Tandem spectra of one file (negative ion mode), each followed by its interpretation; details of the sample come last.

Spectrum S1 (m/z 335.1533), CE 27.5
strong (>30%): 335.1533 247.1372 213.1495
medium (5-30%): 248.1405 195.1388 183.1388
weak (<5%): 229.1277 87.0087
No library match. Candidate ion formulas, none certain: C15H27O6S- (score 0.50, explains 80%).

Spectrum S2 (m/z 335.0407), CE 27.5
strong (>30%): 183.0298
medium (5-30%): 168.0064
Tentatively COC(=O)c1cc(O)c(O)c(OC(=O)c2cc(O)c(O)c(O)c2)c1 or a related isomer (C15H12O9, [M-H]-). Class: Depsides and depsidones.
Peak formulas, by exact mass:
  183.0298 C8H7O5-
Ranked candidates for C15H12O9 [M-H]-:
  0.23 COC(=O)c1cc(O)c(O)c(OC(=O)c2cc(O)c(O)c(O)c2)c1
  0.07 COC(=O)c1cc(O)c(OC(=O)c2cc(O)c(O)c(O)c2)c(O)c1 (in silico)
  0.70 something else

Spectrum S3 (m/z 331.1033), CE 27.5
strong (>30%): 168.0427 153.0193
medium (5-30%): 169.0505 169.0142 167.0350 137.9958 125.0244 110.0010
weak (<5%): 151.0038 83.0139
Tentatively Koaburaside, COc1cc(OC2OC(CO)C(O)C(O)C2O)cc(OC)c1O or a related isomer (C14H20O9, [M-H]-). Class: Organooxygen compounds.
Peak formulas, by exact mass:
  169.0505 C8H9O4-
  169.0142 C7H5O5-
  168.0427 C8H8O4-•
  167.0350 C8H7O4-
  153.0193 C7H5O4-
  125.0244 C6H5O3-
  83.0139 C4H3O2-
Ranked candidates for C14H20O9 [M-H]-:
  0.41 Koaburaside, COc1cc(OC2OC(CO)C(O)C(O)C2O)cc(OC)c1O
  0.07 Leonuriside A, COc1cc(O)cc(OC)c1OC1OC(CO)C(O)C(O)C1O
  0.52 something else

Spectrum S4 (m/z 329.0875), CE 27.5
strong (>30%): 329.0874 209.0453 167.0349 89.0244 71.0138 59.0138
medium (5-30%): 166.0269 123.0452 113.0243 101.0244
Tentatively COc1cc(C(=O)OCC2OC(O)C(O)C(O)C2O)ccc1O or a related isomer (C14H18O9, [M-H]-).
Peak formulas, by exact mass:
  329.0874 precursor
  209.0453 C10H9O5-
  167.0349 C8H7O4-
  166.0269 C8H6O4-•
  123.0452 C7H7O2-
  113.0243 C5H5O3-
  101.0244 C4H5O3-
  89.0244 C3H5O3-
  71.0138 C3H3O2-
  59.0138 C2H3O2-
Ranked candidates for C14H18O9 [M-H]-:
  0.32 COc1cc(C(=O)OCC2OC(O)C(O)C(O)C2O)ccc1O
  0.68 something else

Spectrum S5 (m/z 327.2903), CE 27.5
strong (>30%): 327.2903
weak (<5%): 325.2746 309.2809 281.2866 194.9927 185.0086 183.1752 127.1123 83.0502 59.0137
The ion is C20H39O3-. Class: Fatty Acyls.
Peak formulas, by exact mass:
  327.2903 precursor
  309.2809 C20H37O2- (H2O lost)
  183.1752 C12H23O-
  127.1123 C8H15O-
  83.0502 C5H7O-
  59.0137 C2H3O2-

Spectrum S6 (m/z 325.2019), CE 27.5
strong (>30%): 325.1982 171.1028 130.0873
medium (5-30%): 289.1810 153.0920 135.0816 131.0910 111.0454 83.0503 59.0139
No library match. No confident formula. Losses from the precursor: 2 H2O to 289.1810. Small ions: 171.1028 C9H15O3-, 135.0816 C9H11O-, 130.0873 C6H12NO2-, 111.0454 C6H7O2-, 83.0503 C5H7O-, 59.0139 C2H3O2-.

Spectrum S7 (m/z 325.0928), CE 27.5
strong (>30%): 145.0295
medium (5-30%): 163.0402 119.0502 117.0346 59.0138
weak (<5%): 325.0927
Tentatively O=C(C=Cc1ccc(O)cc1)OC1C(O)OC(CO)C(O)C1O or a related isomer (C15H18O8, [M-H]-). Class: Cinnamic acids and derivatives.
Peak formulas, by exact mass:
  325.0927 precursor
  163.0402 C9H7O3-
  145.0295 C9H5O2-
  119.0502 C8H7O-
  117.0346 C8H5O-
  59.0138 C2H3O2-
Ranked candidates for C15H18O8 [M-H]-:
  0.22 O=C(C=Cc1ccc(O)cc1)OC1C(O)OC(CO)C(O)C1O
  0.03 O=C(C=Cc1ccc(O)cc1)OC1C(CO)OC(O)C(O)C1O
  0.75 something else

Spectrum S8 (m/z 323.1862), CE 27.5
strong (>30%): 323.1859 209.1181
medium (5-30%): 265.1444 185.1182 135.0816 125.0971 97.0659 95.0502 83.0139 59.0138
A weak lead: FA 18:4;O3, C18H28O5, [M-H]-.
Peak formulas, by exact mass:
  323.1859 precursor
  265.1444 C15H21O4- (C3H6O lost)
  209.1181 C12H17O3-
  185.1182 C10H17O3-
  135.0816 C9H11O-
  125.0971 C8H13O-
  97.0659 C6H9O-
  95.0502 C6H7O-
  83.0139 C4H3O2-
  59.0138 C2H3O2-

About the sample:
Species named by the depositors: Rosa multiflora
MS platform: Q Exactive
Data set: Reference metabolome of Rosa multiflora, several tissues, redundant spectra removed
